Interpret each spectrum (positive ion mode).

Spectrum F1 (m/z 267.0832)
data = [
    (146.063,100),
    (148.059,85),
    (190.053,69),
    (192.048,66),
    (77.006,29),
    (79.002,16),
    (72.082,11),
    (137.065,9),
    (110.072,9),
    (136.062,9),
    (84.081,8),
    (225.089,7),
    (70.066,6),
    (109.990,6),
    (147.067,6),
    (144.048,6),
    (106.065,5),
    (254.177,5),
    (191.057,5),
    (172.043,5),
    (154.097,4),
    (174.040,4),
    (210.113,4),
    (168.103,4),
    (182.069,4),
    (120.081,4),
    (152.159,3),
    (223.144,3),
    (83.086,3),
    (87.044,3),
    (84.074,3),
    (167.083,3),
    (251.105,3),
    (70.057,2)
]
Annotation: By mass alone: 136.062 C5H6N5+, 110.072 C5H8N3+. tR 4.9 min.

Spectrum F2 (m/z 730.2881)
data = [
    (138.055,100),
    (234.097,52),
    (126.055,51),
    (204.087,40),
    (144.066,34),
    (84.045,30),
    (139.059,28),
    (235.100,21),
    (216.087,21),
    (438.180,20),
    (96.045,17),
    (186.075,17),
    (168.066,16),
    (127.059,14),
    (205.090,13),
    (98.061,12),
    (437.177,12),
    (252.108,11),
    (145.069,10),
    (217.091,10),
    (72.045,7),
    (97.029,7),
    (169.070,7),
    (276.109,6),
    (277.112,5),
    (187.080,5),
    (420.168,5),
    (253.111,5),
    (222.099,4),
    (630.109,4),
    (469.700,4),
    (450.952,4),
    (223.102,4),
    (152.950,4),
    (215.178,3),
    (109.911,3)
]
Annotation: Ion C28H48N3O19+, likely [M+H]+ of C28H47N3O19; structure open. Likely class: Organooxygen compounds. tR 5.0 min.
Fragment ions: 437.177 C17H29N2O11+ | 276.109 C11H18NO7+ | 252.108 C9H18NO7+ | 234.097 C9H16NO6+ | 216.087 C9H14NO5+ | 204.087 C8H14NO5+ | 168.066 C8H10NO3+ | 144.066 C6H10NO3+ | 138.055 C7H8NO2+ | 126.055 C6H8NO2+ | 98.061 C5H8NO+ | 97.029 C5H5O2+ | 96.045 C5H6NO+ | 84.045 C4H6NO+ | 72.045 C3H6NO+

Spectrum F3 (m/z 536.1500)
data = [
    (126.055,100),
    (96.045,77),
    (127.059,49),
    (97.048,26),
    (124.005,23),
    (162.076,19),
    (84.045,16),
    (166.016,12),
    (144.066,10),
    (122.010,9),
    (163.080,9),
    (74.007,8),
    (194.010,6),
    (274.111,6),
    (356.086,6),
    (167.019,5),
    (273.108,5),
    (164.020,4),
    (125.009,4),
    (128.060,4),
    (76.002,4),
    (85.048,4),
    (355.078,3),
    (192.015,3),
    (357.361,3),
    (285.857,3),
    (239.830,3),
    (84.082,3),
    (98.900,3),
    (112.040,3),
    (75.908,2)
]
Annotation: By mass alone: 162.076 C6H12NO4+, 144.066 C6H10NO3+, 126.055 C6H8NO2+, 96.045 C5H6NO+, 84.045 C4H6NO+. Possible markers: 84.045 (glutamate or glutamine fragment). tR 5.6 min.

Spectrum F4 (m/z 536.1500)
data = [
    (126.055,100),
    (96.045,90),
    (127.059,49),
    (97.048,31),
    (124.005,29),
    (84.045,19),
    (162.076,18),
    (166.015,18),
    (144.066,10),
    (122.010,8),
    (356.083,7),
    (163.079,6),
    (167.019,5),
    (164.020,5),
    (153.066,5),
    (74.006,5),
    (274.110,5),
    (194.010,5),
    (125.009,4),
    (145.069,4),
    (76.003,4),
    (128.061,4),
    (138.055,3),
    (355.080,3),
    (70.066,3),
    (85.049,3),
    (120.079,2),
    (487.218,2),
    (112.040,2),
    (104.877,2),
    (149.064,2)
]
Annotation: By mass alone: 144.066 C6H10NO3+, 126.055 C6H8NO2+, 96.045 C5H6NO+, 84.045 C4H6NO+. Possible markers: 84.045 (glutamate or glutamine fragment). tR 5.8 min.

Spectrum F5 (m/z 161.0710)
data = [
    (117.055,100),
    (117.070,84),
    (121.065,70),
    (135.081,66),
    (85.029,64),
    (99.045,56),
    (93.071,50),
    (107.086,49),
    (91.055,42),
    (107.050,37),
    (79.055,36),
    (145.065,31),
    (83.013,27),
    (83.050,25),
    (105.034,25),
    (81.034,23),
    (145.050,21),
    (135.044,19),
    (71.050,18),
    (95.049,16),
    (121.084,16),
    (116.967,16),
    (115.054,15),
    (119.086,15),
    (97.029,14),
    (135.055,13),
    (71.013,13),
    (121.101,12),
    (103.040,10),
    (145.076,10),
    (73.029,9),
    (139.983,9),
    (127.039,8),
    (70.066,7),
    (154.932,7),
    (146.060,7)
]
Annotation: Best ion formula, uncertain: C9H9N2O+. Some main peaks are unassigned, so the spectrum may be mixed. tR 4.2 min.

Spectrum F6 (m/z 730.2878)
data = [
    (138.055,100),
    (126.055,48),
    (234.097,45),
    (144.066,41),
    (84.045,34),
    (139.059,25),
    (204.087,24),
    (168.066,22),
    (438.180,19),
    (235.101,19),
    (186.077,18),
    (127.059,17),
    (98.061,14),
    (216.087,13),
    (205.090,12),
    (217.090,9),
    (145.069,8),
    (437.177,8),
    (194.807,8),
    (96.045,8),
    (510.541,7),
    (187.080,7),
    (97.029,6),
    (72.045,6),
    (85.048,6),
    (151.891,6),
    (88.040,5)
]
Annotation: Ion C28H48N3O19+, likely [M+H]+ of C28H47N3O19; structure open. Likely class: Organooxygen compounds. tR 4.1 min.
Fragment ions: 437.177 C17H29N2O11+ | 234.097 C9H16NO6+ | 216.087 C9H14NO5+ | 204.087 C8H14NO5+ | 186.077 C8H12NO4+ | 168.066 C8H10NO3+ | 144.066 C6H10NO3+ | 138.055 C7H8NO2+ | 126.055 C6H8NO2+ | 98.061 C5H8NO+ | 97.029 C5H5O2+ | 96.045 C5H6NO+ | 88.040 C3H6NO2+ | 84.045 C4H6NO+ | 72.045 C3H6NO+

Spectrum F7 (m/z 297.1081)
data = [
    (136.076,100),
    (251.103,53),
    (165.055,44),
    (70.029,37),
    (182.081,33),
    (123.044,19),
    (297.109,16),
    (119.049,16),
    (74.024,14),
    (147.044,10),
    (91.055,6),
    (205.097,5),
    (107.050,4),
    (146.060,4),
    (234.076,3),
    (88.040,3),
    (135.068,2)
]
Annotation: Tentatively NC(CC(=O)NC(Cc1ccc(O)cc1)C(=O)O)C(=O)O (C13H16N2O6, [M+H]+). tR 5.8 min.
Fragment ions: 297.109 precursor | 251.103 C12H15N2O4+ loss of CH2O2 | 205.097 C11H13N2O2+ loss of C2H4O4 | 182.081 C9H12NO3+ | 165.055 C9H9O3+ | 147.044 C9H7O2+ | 146.060 C9H8NO+ | 136.076 C8H10NO+ | 123.044 C7H7O2+ | 119.049 C8H7O+ | 107.050 C7H7O+ | 91.055 C7H7+ | 74.024 C2H4NO2+ | 70.029 C3H4NO+
Structure candidates for C13H16N2O6 [M+H]+, most likely first: 0.62 NC(CC(=O)NC(Cc1ccc(O)cc1)C(=O)O)C(=O)O | 0.09 Aspartyltyrosine, NC(CC(=O)O)C(=O)NC(Cc1ccc(O)cc1)C(=O)O | 0.29 none of these

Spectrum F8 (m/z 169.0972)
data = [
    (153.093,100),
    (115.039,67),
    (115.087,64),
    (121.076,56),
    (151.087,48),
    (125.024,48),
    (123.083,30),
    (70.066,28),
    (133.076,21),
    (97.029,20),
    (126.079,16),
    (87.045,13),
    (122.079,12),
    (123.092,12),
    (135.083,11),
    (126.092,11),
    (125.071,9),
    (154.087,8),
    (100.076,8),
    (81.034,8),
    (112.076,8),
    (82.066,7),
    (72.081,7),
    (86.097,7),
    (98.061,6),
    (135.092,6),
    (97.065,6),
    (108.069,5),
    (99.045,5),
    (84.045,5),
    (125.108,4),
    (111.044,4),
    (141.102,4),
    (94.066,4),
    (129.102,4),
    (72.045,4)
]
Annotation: Ion C8H13N2O2+, likely [M+H]+ of C8H12N2O2; structure open. tR 5.6 min.
Fragment ions: 151.087 C8H11N2O+ loss of H2O | 141.102 C7H13N2O+ loss of CO | 133.076 C8H9N2+ loss of 2 H2O | 126.092 C7H12NO+ loss of HNCO | 125.108 C7H13N2+ loss of CO2 | 125.071 C6H9N2O+ loss of C2H4O | 123.092 C7H11N2+ loss of CH2O2 | 121.076 C7H9N2+ loss of CH4O2 | 115.087 C5H11N2O+ loss of C3H2O | 112.076 C6H10NO+ loss of C2H3NO | 111.044 C6H7O2+ loss of C2H6N2 | 100.076 C5H10NO+ loss of C3H3NO | 99.045 C5H7O2+ loss of C3H6N2 | 98.061 C5H8NO+ loss of C3H5NO | 97.065 C6H9O+ loss of C2H4N2O | 97.029 C5H5O2+ loss of C3H8N2 | 94.066 C6H8N+ loss of C2H5NO2 | 87.045 C4H7O2+ loss of C4H6N2 | 86.097 C5H12N+ loss of C3HNO2 | 84.045 C4H6NO+ loss of C4H7NO | 82.066 C5H8N+ loss of C3H5NO2 | 81.034 C5H5O+ loss of C3H8N2O | 72.081 C4H10N+ loss of C4H3NO2 | 72.045 C3H6NO+ loss of C5H7NO | 70.066 C4H8N+ loss of C4H5NO2

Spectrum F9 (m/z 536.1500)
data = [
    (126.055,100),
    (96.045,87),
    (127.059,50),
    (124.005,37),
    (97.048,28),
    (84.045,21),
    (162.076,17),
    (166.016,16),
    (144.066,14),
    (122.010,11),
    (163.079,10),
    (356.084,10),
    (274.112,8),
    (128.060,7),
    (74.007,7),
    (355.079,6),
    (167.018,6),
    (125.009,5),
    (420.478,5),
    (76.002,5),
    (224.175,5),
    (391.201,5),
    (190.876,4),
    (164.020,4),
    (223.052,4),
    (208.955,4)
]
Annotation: By mass alone: 144.066 C6H10NO3+, 126.055 C6H8NO2+, 96.045 C5H6NO+, 84.045 C4H6NO+. Possible markers: 84.045 (glutamate or glutamine fragment). tR 5.6 min.

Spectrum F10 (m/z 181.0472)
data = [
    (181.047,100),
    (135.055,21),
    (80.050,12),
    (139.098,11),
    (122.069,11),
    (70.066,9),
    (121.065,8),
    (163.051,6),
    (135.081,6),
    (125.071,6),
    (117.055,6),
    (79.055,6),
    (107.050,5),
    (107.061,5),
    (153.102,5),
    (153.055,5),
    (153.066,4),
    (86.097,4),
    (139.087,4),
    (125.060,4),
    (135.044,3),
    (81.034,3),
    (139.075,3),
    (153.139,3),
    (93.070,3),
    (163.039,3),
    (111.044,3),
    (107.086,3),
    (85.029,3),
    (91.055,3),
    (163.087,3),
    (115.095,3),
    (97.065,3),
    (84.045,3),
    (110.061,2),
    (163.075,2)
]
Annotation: By mass alone: 125.060 C7H9O2+, 117.055 C5H9O3+, 111.044 C6H7O2+, 107.061 C6H7N2+, 97.065 C6H9O+, 85.029 C4H5O2+, 79.055 C6H7+. tR 6.0 min.

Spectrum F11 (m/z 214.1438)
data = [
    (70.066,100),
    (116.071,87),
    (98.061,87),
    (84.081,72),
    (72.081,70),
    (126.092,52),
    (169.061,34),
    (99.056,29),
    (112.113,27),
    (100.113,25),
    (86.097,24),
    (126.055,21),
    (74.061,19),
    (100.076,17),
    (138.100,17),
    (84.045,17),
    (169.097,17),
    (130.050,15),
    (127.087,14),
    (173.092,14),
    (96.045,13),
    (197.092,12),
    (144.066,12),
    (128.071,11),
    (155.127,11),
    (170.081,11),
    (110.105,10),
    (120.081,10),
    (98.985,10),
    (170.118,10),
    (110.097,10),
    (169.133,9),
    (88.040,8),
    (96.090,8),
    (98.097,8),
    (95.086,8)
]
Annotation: Ion C11H20NO3+, likely [M+H]+ of C11H19NO3; structure open. tR 4.5 min.
Fragment ions: 170.118 C9H16NO2+ loss of C2H4O | 170.081 C8H12NO3+ loss of C3H8 | 144.066 C6H10NO3+ loss of C5H10 | 130.050 C5H8NO3+ loss of C6H12 | 128.071 C6H10NO2+ loss of C5H10O | 126.092 C7H12NO+ loss of C4H8O2 | 126.055 C6H8NO2+ loss of C5H12O | 120.081 C8H10N+ loss of C3H10O3 | 116.071 C5H10NO2+ loss of C6H10O | 112.113 C7H14N+ | 110.097 C7H12N+ | 100.113 C6H14N+ | 100.076 C5H10NO+ | 98.097 C6H12N+ | 98.061 C5H8NO+ | 96.045 C5H6NO+ | 95.086 C7H11+ | 88.040 C3H6NO2+ | 86.097 C5H12N+ | 84.081 C5H10N+ | 84.045 C4H6NO+ | 74.061 C3H8NO+ | 72.081 C4H10N+ | 70.066 C4H8N+

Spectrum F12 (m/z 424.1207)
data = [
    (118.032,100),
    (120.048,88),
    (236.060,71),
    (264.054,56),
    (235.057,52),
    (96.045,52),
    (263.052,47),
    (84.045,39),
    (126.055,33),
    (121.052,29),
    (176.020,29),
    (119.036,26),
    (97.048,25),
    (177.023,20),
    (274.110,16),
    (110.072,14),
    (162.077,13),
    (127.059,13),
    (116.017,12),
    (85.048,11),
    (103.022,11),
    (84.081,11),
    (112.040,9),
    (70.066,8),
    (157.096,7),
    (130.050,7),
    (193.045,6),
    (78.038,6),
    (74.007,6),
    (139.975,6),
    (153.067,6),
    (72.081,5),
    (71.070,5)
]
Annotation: By mass alone: 162.077 C6H12NO4+, 153.067 C7H9N2O2+, 130.050 C5H8NO3+, 126.055 C6H8NO2+, 110.072 C5H8N3+, 96.045 C5H6NO+, 84.081 C5H10N+, 84.045 C4H6NO+, 72.081 C4H10N+. Possible markers: 84.045 (glutamate or glutamine fragment). Candidate ion formulas, none certain: C15H26N3O7S2+, score 0.25. tR 5.6 min.

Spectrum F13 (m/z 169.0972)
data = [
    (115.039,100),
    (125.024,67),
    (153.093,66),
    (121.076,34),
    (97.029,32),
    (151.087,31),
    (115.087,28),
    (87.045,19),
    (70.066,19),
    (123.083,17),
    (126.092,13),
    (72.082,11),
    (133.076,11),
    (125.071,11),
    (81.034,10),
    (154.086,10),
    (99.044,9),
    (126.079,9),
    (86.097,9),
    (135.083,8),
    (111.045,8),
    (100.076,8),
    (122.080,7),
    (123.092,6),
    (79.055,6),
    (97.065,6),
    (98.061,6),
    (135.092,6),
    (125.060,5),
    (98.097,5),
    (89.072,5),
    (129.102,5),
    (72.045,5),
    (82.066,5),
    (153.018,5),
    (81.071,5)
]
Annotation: Ion C8H13N2O2+, likely [M+H]+ of C8H12N2O2; structure open. Some main peaks are unassigned, so the spectrum may be mixed. tR 5.5 min.

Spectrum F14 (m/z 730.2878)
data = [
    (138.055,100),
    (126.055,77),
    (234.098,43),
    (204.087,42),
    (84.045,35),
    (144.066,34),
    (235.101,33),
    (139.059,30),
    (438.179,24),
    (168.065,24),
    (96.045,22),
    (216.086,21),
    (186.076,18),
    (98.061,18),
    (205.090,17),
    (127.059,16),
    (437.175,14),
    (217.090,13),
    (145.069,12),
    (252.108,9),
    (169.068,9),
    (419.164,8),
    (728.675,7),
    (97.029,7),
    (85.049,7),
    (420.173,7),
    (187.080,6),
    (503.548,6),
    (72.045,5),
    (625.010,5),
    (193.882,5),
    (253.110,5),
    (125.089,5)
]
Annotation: Ion C28H48N3O19+, likely [M+H]+ of C28H47N3O19; structure open. Likely class: Organooxygen compounds. tR 4.5 min.
Fragment ions: 420.173 C14H30NO13+ | 252.108 C9H18NO7+ | 234.098 C9H16NO6+ | 217.090 C16H11N+• | 216.086 C9H14NO5+ | 204.087 C8H14NO5+ | 186.076 C8H12NO4+ | 168.065 C8H10NO3+ | 144.066 C6H10NO3+ | 138.055 C7H8NO2+ | 126.055 C6H8NO2+ | 98.061 C5H8NO+ | 97.029 C5H5O2+ | 96.045 C5H6NO+ | 84.045 C4H6NO+ | 72.045 C3H6NO+

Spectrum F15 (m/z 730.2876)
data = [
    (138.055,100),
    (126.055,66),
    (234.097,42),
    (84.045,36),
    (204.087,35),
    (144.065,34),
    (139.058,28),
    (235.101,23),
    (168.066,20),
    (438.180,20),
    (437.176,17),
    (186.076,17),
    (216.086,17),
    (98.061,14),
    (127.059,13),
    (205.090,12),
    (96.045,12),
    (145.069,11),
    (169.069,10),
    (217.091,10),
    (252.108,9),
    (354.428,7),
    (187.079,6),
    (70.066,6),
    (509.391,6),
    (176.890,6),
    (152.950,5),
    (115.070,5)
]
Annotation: Ion C28H48N3O19+, likely [M+H]+ of C28H47N3O19; structure open. Likely class: Organooxygen compounds. tR 4.5 min.
Fragment ions: 437.176 C17H29N2O11+ | 252.108 C9H18NO7+ | 234.097 C9H16NO6+ | 216.086 C9H14NO5+ | 204.087 C8H14NO5+ | 186.076 C8H12NO4+ | 168.066 C8H10NO3+ | 144.065 C6H10NO3+ | 138.055 C7H8NO2+ | 126.055 C6H8NO2+ | 98.061 C5H8NO+ | 96.045 C5H6NO+ | 84.045 C4H6NO+ | 70.066 C4H8N+

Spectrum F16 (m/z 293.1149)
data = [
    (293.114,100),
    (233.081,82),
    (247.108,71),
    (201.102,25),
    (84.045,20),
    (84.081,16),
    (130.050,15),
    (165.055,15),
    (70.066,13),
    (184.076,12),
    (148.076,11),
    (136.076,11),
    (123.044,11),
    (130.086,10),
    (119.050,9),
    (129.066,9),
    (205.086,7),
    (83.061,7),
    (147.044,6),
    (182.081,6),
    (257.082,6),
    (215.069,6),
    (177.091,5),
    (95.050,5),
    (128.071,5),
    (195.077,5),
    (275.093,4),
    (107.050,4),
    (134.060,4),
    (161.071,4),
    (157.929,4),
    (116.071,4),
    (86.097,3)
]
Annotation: By mass alone: 136.076 C8H10NO+, 130.086 C6H12NO2+, 130.050 C5H8NO3+, 129.066 C5H9N2O2+, 128.071 C6H10NO2+, 123.044 C7H7O2+, 107.050 C7H7O+, 95.050 C6H7O+, 84.081 C5H10N+, 84.045 C4H6NO+, 83.061 C4H7N2+, 70.066 C4H8N+. Possible markers: 84.081 (lysine or pipecolate immonium), 84.045 (glutamate or glutamine fragment), 70.066 (proline immonium). tR 4.9 min.

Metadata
Species: Streptomyces pratensis
MS platform: Q Exactive
Extract: PBS
Genotype: wild type
Medium: SY
Study: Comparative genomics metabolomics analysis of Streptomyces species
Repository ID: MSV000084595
